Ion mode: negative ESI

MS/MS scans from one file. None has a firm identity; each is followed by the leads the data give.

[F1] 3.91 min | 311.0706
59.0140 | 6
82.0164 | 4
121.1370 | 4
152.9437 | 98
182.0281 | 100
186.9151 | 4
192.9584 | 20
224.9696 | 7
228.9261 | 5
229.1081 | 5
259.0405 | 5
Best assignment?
[M-H]- of C13H16N2O5S, probably Acetaminophen mercapturate, CC(=O)Nc1ccc(O)c(SCC(NC(C)=O)C(=O)O)c1.

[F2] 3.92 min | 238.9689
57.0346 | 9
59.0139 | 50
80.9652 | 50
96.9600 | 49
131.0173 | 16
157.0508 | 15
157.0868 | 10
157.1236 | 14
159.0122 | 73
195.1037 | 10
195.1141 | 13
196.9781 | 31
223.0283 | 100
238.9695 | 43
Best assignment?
Ion formula probably C6H7O6S2-.
Peak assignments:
  m/z 238.9695 C6H7O6S2- precursor
  m/z 159.0122 C6H7O3S-
  m/z 131.0173 C5H7O2S-
  m/z 96.9600 HO4S-
  m/z 80.9652 HO3S-
  m/z 59.0139 C2H3O2-
  m/z 57.0346 C3H5O-
Possible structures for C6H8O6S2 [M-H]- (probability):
  Sulfanegen, O=C(O)C1(O)CSC(O)(C(=O)O)CS1 0.14
  not listed 0.86

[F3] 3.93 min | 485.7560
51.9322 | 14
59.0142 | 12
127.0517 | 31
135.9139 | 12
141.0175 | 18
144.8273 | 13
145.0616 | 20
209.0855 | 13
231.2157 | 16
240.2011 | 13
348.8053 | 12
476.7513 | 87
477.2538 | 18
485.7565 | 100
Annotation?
Not annotated.

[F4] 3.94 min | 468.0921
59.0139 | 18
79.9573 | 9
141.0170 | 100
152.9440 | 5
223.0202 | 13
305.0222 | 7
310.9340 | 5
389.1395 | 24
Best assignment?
Ion formula probably C19H21ClN5O5S-. What was isolated is the M+2 isotope of that ion.

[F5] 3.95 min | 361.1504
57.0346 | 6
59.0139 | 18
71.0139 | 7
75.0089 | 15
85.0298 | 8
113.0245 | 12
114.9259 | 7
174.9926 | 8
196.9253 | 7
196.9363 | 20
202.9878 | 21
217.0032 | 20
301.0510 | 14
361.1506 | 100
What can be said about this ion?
Likely formula C16H26O9 ([M-H]-, ion C16H25O9-).

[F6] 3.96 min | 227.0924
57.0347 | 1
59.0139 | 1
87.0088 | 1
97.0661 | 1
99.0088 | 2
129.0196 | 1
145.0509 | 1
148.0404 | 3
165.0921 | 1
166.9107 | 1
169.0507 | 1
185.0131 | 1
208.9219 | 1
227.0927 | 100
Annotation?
Likely formula C11H16O5 ([M-H]-, ion C11H15O5-).
Peak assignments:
  m/z 227.0927 C11H15O5- precursor
  m/z 169.0507 C8H9O4-
  m/z 165.0921 C10H13O2-
  m/z 145.0509 C6H9O4-
  m/z 129.0196 C5H5O4-
  m/z 99.0088 C4H3O3-
  m/z 97.0661 C6H9O-
  m/z 87.0088 C3H3O3-
  m/z 59.0139 C2H3O2-
  m/z 57.0347 C3H5O-
Possible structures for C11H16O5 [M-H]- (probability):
  Trichocladinol F, CC1CCC(O)C2OC3(C)OC(=O)C12C3O 0.11
  C=C1C(=O)C(C)(O)C(O)(C(C)C)C1C(=O)O 0.09
  CC1=CC(=O)OC(C)(CC(C)(O)C(=O)O)C1 0.06
  not listed 0.74

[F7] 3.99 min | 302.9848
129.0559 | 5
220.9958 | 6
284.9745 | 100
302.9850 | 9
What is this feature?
Reads as inorganic or metal-containing ion.

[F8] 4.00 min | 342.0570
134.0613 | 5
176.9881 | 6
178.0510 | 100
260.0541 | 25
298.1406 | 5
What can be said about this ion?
Formula candidates: C12H12N3O9- (score 0.19, explains 63%).

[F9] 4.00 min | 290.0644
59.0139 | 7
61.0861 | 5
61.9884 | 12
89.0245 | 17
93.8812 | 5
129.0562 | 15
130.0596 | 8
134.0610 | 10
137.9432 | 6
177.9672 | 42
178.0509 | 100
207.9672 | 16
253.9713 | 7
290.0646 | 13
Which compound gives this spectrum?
Unknown.

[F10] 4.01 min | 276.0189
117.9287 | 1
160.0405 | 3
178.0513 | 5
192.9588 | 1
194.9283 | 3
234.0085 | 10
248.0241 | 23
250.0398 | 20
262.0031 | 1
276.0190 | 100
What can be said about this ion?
Precursor loses CO to 248.0241, C2H2O to 234.0085.

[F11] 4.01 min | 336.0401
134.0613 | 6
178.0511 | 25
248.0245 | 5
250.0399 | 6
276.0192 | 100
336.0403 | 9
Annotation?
Formula candidates: C11H16NO7P2- (score 0.36, explains 100%). Precursor loses C2H4O2 to 276.0192.

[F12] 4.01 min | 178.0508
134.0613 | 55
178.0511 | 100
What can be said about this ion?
Tentatively Hippuric acid, O=C(O)CNC(=O)c1ccccc1 (C9H9NO3, [M-H]-).
Peak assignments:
  m/z 178.0511 C9H8NO3- precursor
  m/z 134.0613 C8H8NO-
Possible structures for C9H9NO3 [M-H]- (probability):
  Hippuric acid, O=C(O)CNC(=O)c1ccccc1 0.69
  not listed 0.31

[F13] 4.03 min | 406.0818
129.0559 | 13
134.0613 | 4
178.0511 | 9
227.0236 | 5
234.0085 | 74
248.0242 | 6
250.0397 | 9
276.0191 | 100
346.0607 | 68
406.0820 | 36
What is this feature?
Formula candidates: C15H22NO8P2- (score 0.70, explains 78%). The first would be C15H23NO8P2 as [M-H]-. If C15H22NO8P2-: fragments: 346.0607 C13H18NO6P2-, 276.0191 C9H12NO5P2-, 250.0397 C8H14NO4P2-, 248.0242 C8H12NO4P2-, 234.0085 C7H10NO4P2-, 227.0236 C6H13O5P2-, 178.0511 C9H8NO3-, 134.0613 C8H8NO-, 129.0559 C6H9O3-. Precursor loses C2H4O2 to 346.0607.

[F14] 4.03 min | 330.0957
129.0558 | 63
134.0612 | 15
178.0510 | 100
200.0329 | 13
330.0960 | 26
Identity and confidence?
Formula candidates: C10H21NO9P- (score 0.80, explains 100%). If C10H21NO9P-: assigned ions: 200.0329 C4H11NO6P-, 178.0510 C9H8NO3-, 134.0612 C8H8NO-, 129.0558 C6H9O3-.

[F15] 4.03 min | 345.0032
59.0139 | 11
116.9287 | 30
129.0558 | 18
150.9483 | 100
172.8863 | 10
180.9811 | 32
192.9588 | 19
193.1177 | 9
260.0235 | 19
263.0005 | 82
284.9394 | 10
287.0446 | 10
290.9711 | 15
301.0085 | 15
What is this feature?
Precursor loses 3 H2O to 290.9711.

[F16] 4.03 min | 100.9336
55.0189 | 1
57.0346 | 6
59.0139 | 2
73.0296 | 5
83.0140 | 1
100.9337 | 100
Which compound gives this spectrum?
No confident match or formula.

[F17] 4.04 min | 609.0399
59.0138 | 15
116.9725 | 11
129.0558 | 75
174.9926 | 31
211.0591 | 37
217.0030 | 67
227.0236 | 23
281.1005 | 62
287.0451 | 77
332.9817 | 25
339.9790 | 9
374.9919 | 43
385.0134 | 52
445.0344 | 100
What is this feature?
Not annotated.

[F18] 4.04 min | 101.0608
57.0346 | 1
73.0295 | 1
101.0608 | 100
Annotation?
Likely formula C5H10O2 ([M-H]-, ion C5H9O2-).
Peak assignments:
  m/z 101.0608 C5H9O2- precursor
  m/z 73.0295 C3H5O2-
  m/z 57.0346 C3H5O-
Possible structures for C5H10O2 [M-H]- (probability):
  isovalerate, CC(C)CC(=O)O 0.12
  2-methylbutanoate, CCC(C)C(=O)O 0.08
  Pivalic acid, CC(C)(C)C(=O)O 0.06
  not listed 0.74

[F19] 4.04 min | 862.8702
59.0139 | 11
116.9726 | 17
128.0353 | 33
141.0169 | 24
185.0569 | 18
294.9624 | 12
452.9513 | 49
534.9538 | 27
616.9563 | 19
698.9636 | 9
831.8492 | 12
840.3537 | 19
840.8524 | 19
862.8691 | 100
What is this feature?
Unknown.

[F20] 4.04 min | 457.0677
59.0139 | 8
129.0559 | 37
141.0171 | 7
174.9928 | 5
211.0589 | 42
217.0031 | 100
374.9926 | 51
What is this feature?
Unassigned.

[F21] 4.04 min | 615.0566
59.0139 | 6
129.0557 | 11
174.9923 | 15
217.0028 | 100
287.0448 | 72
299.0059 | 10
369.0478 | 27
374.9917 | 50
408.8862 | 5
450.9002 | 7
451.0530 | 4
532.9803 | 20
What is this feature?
Unknown.

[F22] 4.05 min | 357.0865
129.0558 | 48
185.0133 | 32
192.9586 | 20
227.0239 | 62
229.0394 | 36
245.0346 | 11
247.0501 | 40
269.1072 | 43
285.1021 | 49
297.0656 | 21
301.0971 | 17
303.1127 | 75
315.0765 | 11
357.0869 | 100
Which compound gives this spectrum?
Precursor loses C2H2O to 315.0765, C2H4O2 to 297.0656.

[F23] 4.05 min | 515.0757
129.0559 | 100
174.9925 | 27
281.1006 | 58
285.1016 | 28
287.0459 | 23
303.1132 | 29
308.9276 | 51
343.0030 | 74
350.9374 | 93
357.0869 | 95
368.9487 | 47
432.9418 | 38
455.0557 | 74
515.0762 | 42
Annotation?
Precursor loses C2H4O2 to 455.0557.

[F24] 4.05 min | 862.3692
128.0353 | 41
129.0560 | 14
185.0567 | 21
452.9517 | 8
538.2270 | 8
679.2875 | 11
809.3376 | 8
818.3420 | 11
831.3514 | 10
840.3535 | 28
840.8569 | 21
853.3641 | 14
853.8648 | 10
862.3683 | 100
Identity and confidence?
No annotation.

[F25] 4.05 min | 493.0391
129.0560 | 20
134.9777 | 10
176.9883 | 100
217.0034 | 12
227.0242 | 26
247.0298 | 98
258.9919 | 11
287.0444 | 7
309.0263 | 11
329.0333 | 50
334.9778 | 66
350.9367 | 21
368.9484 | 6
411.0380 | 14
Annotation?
Unknown.

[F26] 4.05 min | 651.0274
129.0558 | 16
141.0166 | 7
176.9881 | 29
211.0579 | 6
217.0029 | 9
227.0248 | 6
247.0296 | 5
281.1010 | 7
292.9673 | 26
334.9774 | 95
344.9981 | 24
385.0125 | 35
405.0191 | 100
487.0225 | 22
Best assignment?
No annotation.

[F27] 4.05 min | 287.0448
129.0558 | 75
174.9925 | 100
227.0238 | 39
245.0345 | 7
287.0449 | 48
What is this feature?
Precursor loses C2H4O2 to 227.0238.

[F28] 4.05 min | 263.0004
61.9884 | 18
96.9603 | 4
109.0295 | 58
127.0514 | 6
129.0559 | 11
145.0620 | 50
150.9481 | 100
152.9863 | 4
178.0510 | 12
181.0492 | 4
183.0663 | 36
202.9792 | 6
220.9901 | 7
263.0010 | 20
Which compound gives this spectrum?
Unassigned.

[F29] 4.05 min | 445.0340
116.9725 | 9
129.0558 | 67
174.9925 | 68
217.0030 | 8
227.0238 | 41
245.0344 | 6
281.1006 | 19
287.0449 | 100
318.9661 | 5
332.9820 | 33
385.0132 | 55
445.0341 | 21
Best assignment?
Precursor loses C2H4O2 to 385.0132.
